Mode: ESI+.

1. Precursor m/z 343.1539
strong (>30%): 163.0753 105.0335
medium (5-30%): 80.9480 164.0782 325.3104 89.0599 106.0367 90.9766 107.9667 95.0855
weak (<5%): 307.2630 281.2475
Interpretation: Tentatively Di(propylene glycol) dibenzoate, CC(COCC(C)OC(=O)c1ccccc1)OC(=O)c1ccccc1 (C20H22O5, [M+H]+). Class: Benzene and substituted derivatives. It comes off at 321 s.
Candidates for C20H22O5 [M+H]+, with the chance of each: Di(propylene glycol) dibenzoate, CC(COCC(C)OC(=O)c1ccccc1)OC(=O)c1ccccc1 (0.58); 2-(2-benzoyloxypropoxy)propyl benzoate, CC(COC(=O)c1ccccc1)OCC(C)OC(=O)c1ccccc1 (0.11); 3-(3-benzoyloxypropoxy)propyl benzoate, O=C(OCCCOCCCOC(=O)c1ccccc1)c1ccccc1 (0.10); 2-(1-benzoyloxypropan-2-yloxy)propyl benzoate, CC(COC(=O)c1ccccc1)OC(C)COC(=O)c1ccccc1 (0.09); something else (0.12)
Assigned peaks: 163.0753 C10H11O2+; 105.0335 C7H5O+; 95.0855 C7H11+

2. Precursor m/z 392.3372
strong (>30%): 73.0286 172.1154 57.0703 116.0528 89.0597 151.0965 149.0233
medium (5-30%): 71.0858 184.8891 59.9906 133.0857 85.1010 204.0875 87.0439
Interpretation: Likely formula C21H42O5 ([M+NH4]+, ion C21H46NO5+). It comes off at 322 s.
Candidates for C21H42O5 [M+NH4]+, with the chance of each: CCCCCCCCCCCCCCOCCOCCOCCOC=O (in silico) (0.17); something else (0.83)
Assigned peaks: 151.0965 C6H15O4+; 87.0439 C4H7O2+; 85.1010 C6H13+; 73.0286 C3H5O2+; 71.0858 C5H11+; 57.0703 C4H9+

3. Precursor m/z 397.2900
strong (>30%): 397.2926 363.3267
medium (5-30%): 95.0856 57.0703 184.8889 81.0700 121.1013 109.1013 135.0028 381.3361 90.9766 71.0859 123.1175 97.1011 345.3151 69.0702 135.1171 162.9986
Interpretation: Best ion formula, uncertain: C21H42NaO5+. Another ion of the same compound would help confirm this. It comes off at 322 s.
Assigned peaks: 397.2926 C21H42NaO5+ precursor; 135.1171 C10H15+; 123.1175 C9H15+; 121.1013 C9H13+; 109.1013 C8H13+; 97.1011 C7H13+; 95.0856 C7H11+; 81.0700 C6H9+; 71.0859 C5H11+; 69.0702 C5H9+; 57.0703 C4H9+

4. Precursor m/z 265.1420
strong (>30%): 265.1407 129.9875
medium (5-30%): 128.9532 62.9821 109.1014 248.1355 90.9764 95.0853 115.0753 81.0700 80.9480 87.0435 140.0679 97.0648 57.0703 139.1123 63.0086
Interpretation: By mass alone: 139.1123 C9H15O+, 109.1014 C8H13+, 95.0853 C7H11+, 87.0435 C4H7O2+, 81.0700 C6H9+, 57.0703 C4H9+. It comes off at 322 s.

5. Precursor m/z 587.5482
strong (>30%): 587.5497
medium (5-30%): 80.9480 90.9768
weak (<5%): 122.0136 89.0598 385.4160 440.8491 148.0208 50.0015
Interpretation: Likely inorganic or metal-containing ion. This scan alone may not settle the call. It comes off at 323 s.

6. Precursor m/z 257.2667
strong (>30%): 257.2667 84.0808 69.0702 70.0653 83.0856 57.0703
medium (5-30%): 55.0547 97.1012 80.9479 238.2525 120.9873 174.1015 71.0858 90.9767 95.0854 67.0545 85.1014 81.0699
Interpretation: Best ion formula, uncertain: C16H34NO+. What was isolated is the M+1 isotope of that ion. It comes off at 323 s.

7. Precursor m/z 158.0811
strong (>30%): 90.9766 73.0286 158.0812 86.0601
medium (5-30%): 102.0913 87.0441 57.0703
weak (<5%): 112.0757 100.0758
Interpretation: Best ion formula, uncertain: C7H12NO3+. It comes off at 323 s.
Assigned peaks: 158.0812 C7H12NO3+ precursor; 112.0757 C6H10NO+; 102.0913 C5H12NO+; 100.0758 C5H10NO+; 87.0441 C4H7O2+; 86.0601 C4H8NO+; 73.0286 C3H5O2+; 57.0703 C4H9+

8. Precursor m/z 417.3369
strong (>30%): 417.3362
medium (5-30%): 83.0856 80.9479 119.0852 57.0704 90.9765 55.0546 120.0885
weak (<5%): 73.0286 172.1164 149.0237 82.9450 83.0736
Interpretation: By mass alone: 119.0852 C9H11+, 83.0856 C6H11+, 73.0286 C3H5O2+, 57.0704 C4H9+, 55.0546 C4H7+. It comes off at 324 s.

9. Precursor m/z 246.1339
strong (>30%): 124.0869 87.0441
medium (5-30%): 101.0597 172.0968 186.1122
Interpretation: Likely formula C11H19NO5 ([M+H]+, ion C11H20NO5+). Class: Carboxylic acids and derivatives. It comes off at 325 s.
Candidates for C11H19NO5 [M+H]+, with the chance of each: CCC(=O)OCCN(CCOC(C)=O)C(C)=O (in silico) (0.14); CCC(=O)N(CCOC(C)=O)CCOC(C)=O (in silico) (0.05); something else (0.81)
Assigned peaks: 186.1122 C9H16NO3+; 172.0968 C8H14NO3+; 101.0597 C5H9O2+; 87.0441 C4H7O2+

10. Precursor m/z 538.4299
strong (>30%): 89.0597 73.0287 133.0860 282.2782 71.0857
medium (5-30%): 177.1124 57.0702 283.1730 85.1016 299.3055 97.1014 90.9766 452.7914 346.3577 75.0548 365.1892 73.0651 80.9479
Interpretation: Best ion formula, uncertain: C28H60NO8+. It comes off at 326 s.
Assigned peaks: 282.2782 C18H36NO+; 97.1014 C7H13+; 85.1016 C6H13+; 73.0651 C4H9O+; 73.0287 C3H5O2+; 71.0857 C5H11+; 57.0702 C4H9+

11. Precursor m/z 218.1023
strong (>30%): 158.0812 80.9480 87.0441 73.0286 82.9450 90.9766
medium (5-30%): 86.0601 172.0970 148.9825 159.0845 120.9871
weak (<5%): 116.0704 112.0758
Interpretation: Likely formula C9H15NO5 ([M+H]+, ion C9H16NO5+). It comes off at 329 s.
Candidates for C9H15NO5 [M+H]+, with the chance of each: 2-[2-acetyloxyethyl(formyl)amino]ethyl acetate, CC(=O)OCCN(C=O)CCOC(C)=O (0.11); something else (0.89)
Assigned peaks: 172.0970 C8H14NO3+; 158.0812 C7H12NO3+; 116.0704 C5H10NO2+; 112.0758 C6H10NO+; 87.0441 C4H7O2+; 86.0601 C4H8NO+; 73.0286 C3H5O2+

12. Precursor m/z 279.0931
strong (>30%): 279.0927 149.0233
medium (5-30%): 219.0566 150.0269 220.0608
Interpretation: Best ion formula, uncertain: C18H16OP+. It comes off at 330 s.

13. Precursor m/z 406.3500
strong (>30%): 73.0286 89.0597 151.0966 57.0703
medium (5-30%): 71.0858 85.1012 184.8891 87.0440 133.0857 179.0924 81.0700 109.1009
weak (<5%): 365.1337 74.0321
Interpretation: Likely formula C22H44O5 ([M+NH4]+, ion C22H48NO5+). It comes off at 330 s.
Candidates for C22H44O5 [M+NH4]+, with the chance of each: CCCCCCCCCCCCCCCOCCOCCOCCOC=O (in silico) (0.16); something else (0.84)
Assigned peaks: 179.0924 C7H15O5+; 151.0966 C6H15O4+; 109.1009 C8H13+; 87.0440 C4H7O2+; 85.1012 C6H13+; 81.0700 C6H9+; 73.0286 C3H5O2+; 71.0858 C5H11+; 57.0703 C4H9+

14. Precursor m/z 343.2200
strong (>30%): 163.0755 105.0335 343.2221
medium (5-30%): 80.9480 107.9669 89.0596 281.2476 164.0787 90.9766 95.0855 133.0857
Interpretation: By mass alone: 95.0855 C7H11+, 89.0596 C4H9O2+. It comes off at 331 s.

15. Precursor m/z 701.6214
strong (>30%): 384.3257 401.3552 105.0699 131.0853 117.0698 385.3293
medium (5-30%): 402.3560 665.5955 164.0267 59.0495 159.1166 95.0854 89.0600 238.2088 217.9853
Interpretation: Best ion formula, uncertain: C44H81N2O4+. It comes off at 332 s.
Candidates for C44H80N2O4 [M+H]+, with the chance of each: CCCCCCC(O)CCCCCCCCCCC(=O)NCc1cccc(CNC(=O)CCCCCCCCCCC(O)CCCCCC)c1 (0.32); CCCCCCC(O)CCCCCCCCCCC(=O)NCc1ccc(CNC(=O)CCCCCCCCCCC(O)CCCCCC)cc1 (0.08); CCC(O)CCCCCCCCCCCCCCC(=O)NCc1cccc(CNC(=O)CCCCCCCCCCCCCCC(O)CC)c1 (0.03); CCCC(O)CCCCCCCCCCCCCC(=O)NCc1cccc(CNC(=O)CCCCCCCCCCCCCC(O)CCC)c1 (0.03); something else (0.54)
Assigned peaks: 665.5955 C44H77N2O2+; 401.3552 C26H45N2O+; 384.3257 C26H42NO+; 159.1166 C12H15+; 131.0853 C10H11+; 117.0698 C9H9+; 105.0699 C8H9+; 95.0854 C7H11+; 59.0495 C3H7O+

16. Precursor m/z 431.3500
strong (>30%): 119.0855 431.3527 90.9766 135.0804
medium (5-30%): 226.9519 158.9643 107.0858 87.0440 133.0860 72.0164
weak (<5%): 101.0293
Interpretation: Best ion formula, uncertain: C28H47O3+. It comes off at 333 s.
Assigned peaks: 431.3527 C28H47O3+ precursor; 135.0804 C9H11O+; 119.0855 C9H11+; 107.0858 C8H11+; 87.0440 C4H7O2+

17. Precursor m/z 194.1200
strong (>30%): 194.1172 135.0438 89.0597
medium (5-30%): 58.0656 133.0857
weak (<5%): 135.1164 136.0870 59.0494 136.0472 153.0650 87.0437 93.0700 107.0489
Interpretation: Likely formula C11H15NO2 ([M+H]+, ion C11H16NO2+). It comes off at 336 s.
Candidates for C11H15NO2 [M+H]+, with the chance of each: Butyl 4-aminobenzoate, CCCCOC(=O)c1ccc(N)cc1 (0.20); pentyl pyridine-4-carboxylate, CCCCCOC(=O)c1ccncc1 (0.04); something else (0.76)
Assigned peaks: 194.1172 C11H16NO2+ precursor; 135.1164 C10H15+; 135.0438 C8H7O2+; 107.0489 C7H7O+; 93.0700 C7H9+; 87.0437 C4H7O2+; 59.0494 C3H7O+; 58.0656 C3H8N+

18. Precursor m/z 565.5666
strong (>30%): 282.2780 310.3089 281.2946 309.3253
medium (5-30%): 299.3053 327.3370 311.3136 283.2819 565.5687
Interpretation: [M+H]+ of C36H72N2O2; probably N-[2-(hexadecanoylamino)ethyl]octadecanamide, CCCCCCCCCCCCCCCCCC(=O)NCCNC(=O)CCCCCCCCCCCCCCC or a near isomer. Class: Fatty Acyls. It comes off at 337 s.
Candidates for C36H72N2O2 [M+H]+, with the chance of each: N-[2-(hexadecanoylamino)ethyl]octadecanamide, CCCCCCCCCCCCCCCCCC(=O)NCCNC(=O)CCCCCCCCCCCCCCC (0.73); something else (0.27)
Assigned peaks: 565.5687 C36H73N2O2+ precursor; 327.3370 C20H43N2O+; 310.3089 C20H40NO+; 309.3253 C20H41N2+; 299.3053 C18H39N2O+; 282.2780 C18H36NO+; 281.2946 C18H37N2+

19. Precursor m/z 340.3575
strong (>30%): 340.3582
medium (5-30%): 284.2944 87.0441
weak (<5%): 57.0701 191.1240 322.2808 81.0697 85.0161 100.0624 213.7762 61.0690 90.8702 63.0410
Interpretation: Best ion formula, uncertain: C22H46NO+. It comes off at 342 s.

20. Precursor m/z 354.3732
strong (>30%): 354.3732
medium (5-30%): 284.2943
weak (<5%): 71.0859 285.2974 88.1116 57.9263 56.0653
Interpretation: Likely formula C23H47NO ([M+H]+, ion C23H48NO+). Class: Fatty Acyls. It comes off at 347 s.
Candidates for C23H47NO [M+H]+, with the chance of each: amylamine-C18:0, CCCCCCCCCCCCCCCCCC(=O)NCCCCC (0.30); N-(3-methylbutyl)octadecanamide, CCCCCCCCCCCCCCCCCC(=O)NCCC(C)C (0.14); CCCCCNC(=O)CCCCCCCCCCCCCCC(C)C (in silico) (0.05); CCCCCCCCCCCCCCCCCC(=O)NCC(C)CC (in silico) (0.04); something else (0.47)
Assigned peaks: 354.3732 C23H48NO+ precursor; 284.2943 C18H38NO+; 88.1116 C5H14N+; 71.0859 C5H11+

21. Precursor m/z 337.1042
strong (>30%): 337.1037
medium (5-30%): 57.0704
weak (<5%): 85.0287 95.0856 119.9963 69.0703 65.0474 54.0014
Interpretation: Best ion formula, uncertain: C18H18NaO5+. This scan alone may not settle the call. It comes off at 348 s.
Assigned peaks: 337.1037 C18H18NaO5+ precursor; 95.0856 C7H11+; 85.0287 C4H5O2+; 69.0703 C5H9+; 57.0704 C4H9+

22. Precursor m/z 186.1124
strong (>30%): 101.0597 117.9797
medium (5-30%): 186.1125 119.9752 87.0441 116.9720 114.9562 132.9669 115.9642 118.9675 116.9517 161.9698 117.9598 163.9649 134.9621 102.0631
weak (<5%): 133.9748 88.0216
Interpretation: Best ion formula, uncertain: C9H16NO3+. Some main peaks are unassigned, so the spectrum may be mixed. It comes off at 348 s.

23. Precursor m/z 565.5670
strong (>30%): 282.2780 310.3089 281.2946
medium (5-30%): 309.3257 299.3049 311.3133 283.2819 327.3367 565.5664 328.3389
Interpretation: [M+H]+ of C36H72N2O2; probably N-[2-(hexadecanoylamino)ethyl]octadecanamide, CCCCCCCCCCCCCCCCCC(=O)NCCNC(=O)CCCCCCCCCCCCCCC or a near isomer. Class: Fatty Acyls. It comes off at 357 s.
Candidates for C36H72N2O2 [M+H]+, with the chance of each: N-[2-(hexadecanoylamino)ethyl]octadecanamide, CCCCCCCCCCCCCCCCCC(=O)NCCNC(=O)CCCCCCCCCCCCCCC (0.73); something else (0.27)
Assigned peaks: 565.5664 C36H73N2O2+ precursor; 327.3367 C20H43N2O+; 310.3089 C20H40NO+; 309.3257 C20H41N2+; 299.3049 C18H39N2O+; 282.2780 C18H36NO+; 281.2946 C18H37N2+

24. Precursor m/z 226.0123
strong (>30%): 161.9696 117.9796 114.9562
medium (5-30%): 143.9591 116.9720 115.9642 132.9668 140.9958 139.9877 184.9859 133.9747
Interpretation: Likely inorganic or metal-containing ion. It comes off at 359 s.

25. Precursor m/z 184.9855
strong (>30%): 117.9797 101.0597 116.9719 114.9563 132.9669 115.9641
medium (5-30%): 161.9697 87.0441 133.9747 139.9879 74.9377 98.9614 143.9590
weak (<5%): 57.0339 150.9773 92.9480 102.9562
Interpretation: Likely inorganic or metal-containing ion. It comes off at 360 s.

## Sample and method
Mass spectrometer: Q Exactive
Sample: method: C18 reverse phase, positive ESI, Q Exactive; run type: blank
